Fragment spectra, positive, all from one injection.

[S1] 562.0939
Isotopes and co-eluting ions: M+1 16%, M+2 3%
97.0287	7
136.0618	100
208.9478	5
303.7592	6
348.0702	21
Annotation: Low-mass fragments fit 136.0618 C5H6N5+, 97.0287 C5H5O2+. Possible markers: 136.0618 (protonated adenine). It comes off at 0.8 min. Energy setting: 40.

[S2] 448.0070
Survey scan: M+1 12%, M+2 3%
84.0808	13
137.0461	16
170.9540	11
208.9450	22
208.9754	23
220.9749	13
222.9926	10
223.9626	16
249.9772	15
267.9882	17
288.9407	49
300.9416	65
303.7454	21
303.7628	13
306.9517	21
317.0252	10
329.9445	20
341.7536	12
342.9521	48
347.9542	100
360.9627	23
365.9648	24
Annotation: Reads as inorganic or metal-containing ion. It comes off at 1.0 min. Energy setting: 40.

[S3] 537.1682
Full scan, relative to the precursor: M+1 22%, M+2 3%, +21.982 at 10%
137.0458	100 C5H5N4O+
Annotation: Composition C20H25N8O10+; not identified further. A better scan would help confirm this. It comes off at 1.7 min. Energy setting: 40.
Structure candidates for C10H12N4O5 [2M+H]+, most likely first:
Inosine, O=c1nc[nH]c2c1ncn2C1OC(CO)C(O)C1O, p=0.30
something else, p=0.70

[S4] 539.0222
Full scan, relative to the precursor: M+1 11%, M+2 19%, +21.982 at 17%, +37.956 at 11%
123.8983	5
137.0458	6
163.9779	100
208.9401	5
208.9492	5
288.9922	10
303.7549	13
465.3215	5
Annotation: Reads as inorganic or metal-containing ion. It comes off at 0.8 min. Energy setting: 40.

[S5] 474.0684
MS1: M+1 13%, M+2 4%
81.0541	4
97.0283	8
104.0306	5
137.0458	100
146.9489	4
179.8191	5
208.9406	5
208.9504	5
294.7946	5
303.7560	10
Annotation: Low-mass fragments fit 137.0458 C5H5N4O+, 97.0283 C5H5O2+. It comes off at 1.0 min. Energy setting: 40.

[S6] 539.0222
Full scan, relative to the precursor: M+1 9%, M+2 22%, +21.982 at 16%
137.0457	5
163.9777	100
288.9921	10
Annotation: Reads as inorganic or metal-containing ion. It comes off at 0.7 min. Energy setting: 40.

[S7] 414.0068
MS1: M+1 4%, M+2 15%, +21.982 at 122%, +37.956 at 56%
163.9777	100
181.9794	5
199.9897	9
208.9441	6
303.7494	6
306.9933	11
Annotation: Reads as inorganic or metal-containing ion. It comes off at 0.8 min. Energy setting: 40.

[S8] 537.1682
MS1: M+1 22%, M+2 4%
137.0458	100 C5H5N4O+
Annotation: Composition C20H25N8O10+; not identified further. A better scan would help confirm this. It comes off at 1.7 min. Energy setting: 40.
Structure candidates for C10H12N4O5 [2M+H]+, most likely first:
Inosine, O=c1nc[nH]c2c1ncn2C1OC(CO)C(O)C1O, p=0.30
something else, p=0.70

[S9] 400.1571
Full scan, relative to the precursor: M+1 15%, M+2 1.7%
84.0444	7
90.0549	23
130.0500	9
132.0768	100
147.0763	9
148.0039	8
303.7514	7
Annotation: Low-mass fragments fit 147.0763 C5H11N2O3+, 130.0500 C5H8NO3+, 90.0549 C3H8NO2+, 84.0444 C4H6NO+. It comes off at 0.8 min. Energy setting: 40.

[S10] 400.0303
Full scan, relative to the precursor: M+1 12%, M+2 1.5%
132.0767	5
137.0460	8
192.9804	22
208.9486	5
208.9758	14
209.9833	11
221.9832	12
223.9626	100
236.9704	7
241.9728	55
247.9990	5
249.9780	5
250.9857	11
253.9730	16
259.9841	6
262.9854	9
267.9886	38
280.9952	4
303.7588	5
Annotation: Reads as inorganic or metal-containing ion. It comes off at 1.9 min. Energy setting: 40.

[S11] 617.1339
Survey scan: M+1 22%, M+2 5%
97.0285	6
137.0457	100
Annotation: Tentative formulas, best first: C20H26N8O13P+ (score 0.51, explains 69%). Top candidate: [M+H]+ of C20H25N8O13P. Under C20H26N8O13P+: main product ions: 137.0457 C5H5N4O+, 97.0285 C5H5O2+. It comes off at 1.0 min. Energy setting: 40.

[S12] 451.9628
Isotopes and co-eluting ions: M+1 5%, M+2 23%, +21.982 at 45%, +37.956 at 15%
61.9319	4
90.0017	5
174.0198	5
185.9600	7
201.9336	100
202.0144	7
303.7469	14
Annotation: Reads as inorganic or metal-containing ion. It comes off at 0.8 min. Energy setting: 40.

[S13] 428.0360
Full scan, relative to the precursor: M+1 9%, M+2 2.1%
136.0618	100 C5H6N5+
208.9413	4
428.0349	5 C10H16N5O10P2+ (precursor)
Annotation: Tentatively Adenosine 5'-diphosphate, Nc1ncnc2c1ncn2C1OC(COP(=O)(O)OP(=O)(O)O)C(O)C1O (C10H15N5O10P2, [M+H]+). Class: Purine nucleotides. It comes off at 0.9 min. Energy setting: 40.
Structure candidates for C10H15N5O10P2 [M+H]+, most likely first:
Adenosine 5'-diphosphate, Nc1ncnc2c1ncn2C1OC(COP(=O)(O)OP(=O)(O)O)C(O)C1O, p=0.68
Adenosine 3',5'-diphosphate, Nc1ncnc2c1ncn2C1OC(COP(=O)(O)O)C(OP(=O)(O)O)C1O, p=0.05
something else, p=0.27

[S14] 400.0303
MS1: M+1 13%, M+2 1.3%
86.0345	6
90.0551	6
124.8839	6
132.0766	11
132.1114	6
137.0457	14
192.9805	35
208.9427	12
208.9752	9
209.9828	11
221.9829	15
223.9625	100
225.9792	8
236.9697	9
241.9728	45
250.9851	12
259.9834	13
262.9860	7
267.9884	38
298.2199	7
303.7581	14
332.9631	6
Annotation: Reads as inorganic or metal-containing ion. It comes off at 1.7 min. Energy setting: 40.

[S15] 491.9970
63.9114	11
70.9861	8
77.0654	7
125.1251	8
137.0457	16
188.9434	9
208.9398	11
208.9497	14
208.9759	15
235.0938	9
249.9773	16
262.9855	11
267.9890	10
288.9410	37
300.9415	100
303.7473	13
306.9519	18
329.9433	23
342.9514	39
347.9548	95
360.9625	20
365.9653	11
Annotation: Reads as inorganic or metal-containing ion. It comes off at 1.0 min. Energy setting: 40.

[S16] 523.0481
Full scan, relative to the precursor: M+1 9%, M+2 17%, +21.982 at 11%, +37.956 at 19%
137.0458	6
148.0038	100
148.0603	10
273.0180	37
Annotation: Low-mass fragments fit 137.0458 C5H5N4O+. It comes off at 0.7 min. Energy setting: 40.

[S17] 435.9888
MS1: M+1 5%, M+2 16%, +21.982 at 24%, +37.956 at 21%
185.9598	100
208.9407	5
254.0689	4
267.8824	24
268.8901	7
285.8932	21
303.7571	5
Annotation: Reads as inorganic or metal-containing ion. It comes off at 0.7 min. Energy setting: 40.

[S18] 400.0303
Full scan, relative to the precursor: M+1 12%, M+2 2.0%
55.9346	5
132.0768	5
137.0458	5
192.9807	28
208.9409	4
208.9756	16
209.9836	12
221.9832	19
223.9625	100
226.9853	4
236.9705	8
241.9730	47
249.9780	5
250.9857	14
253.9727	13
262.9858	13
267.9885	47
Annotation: Reads as inorganic or metal-containing ion. It comes off at 2.0 min. Energy setting: 40.

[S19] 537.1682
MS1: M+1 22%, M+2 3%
137.0458	100 C5H5N4O+
Annotation: Composition C20H25N8O10+; not identified further. A better scan would help confirm this. It comes off at 1.6 min. Energy setting: 40.
Structure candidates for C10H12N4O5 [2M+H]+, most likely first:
Inosine, O=c1nc[nH]c2c1ncn2C1OC(CO)C(O)C1O, p=0.30
something else, p=0.70

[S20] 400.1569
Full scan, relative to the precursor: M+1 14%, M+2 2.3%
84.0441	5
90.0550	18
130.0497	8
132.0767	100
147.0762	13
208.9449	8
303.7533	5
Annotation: Low-mass fragments fit 147.0762 C5H11N2O3+, 130.0497 C5H8NO3+, 90.0550 C3H8NO2+. It comes off at 0.9 min. Energy setting: 40.

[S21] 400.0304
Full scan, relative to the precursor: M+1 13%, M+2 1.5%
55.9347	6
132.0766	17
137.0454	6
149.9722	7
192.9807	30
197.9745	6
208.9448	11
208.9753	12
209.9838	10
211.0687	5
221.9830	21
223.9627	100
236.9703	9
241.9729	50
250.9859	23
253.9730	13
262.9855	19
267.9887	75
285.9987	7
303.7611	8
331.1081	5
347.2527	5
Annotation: Reads as inorganic or metal-containing ion. It comes off at 1.8 min. Energy setting: 40.

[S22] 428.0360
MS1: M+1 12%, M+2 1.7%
97.0284	6 C5H5O2+
136.0618	100 C5H6N5+
348.0695	6 C10H15N5O7P+ (loss of HPO3)
428.0357	5 C10H16N5O10P2+ (precursor)
Annotation: Tentatively Adenosine 5'-diphosphate, Nc1ncnc2c1ncn2C1OC(COP(=O)(O)OP(=O)(O)O)C(O)C1O (C10H15N5O10P2, [M+H]+). Class: Purine nucleotides. It comes off at 1.0 min. Energy setting: 40.
Structure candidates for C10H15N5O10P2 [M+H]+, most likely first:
Adenosine 5'-diphosphate, Nc1ncnc2c1ncn2C1OC(COP(=O)(O)OP(=O)(O)O)C(O)C1O, p=0.69
Adenosine 3',5'-diphosphate, Nc1ncnc2c1ncn2C1OC(COP(=O)(O)O)C(OP(=O)(O)O)C1O, p=0.05
something else, p=0.26

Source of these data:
Source: Homo sapiens
Instrument: Thermo Q Exactive HF-X Orbitrap
Treatment: beta-glucan
Material: monocytes (cultured cells)
Method: reversed phase C18, positive mode
Sample: sample source: Cultured cells; chromatography: Reversed phase; ACQUITY UPLC BEH C18 (100 x 2.1mm,1.7um)
Title: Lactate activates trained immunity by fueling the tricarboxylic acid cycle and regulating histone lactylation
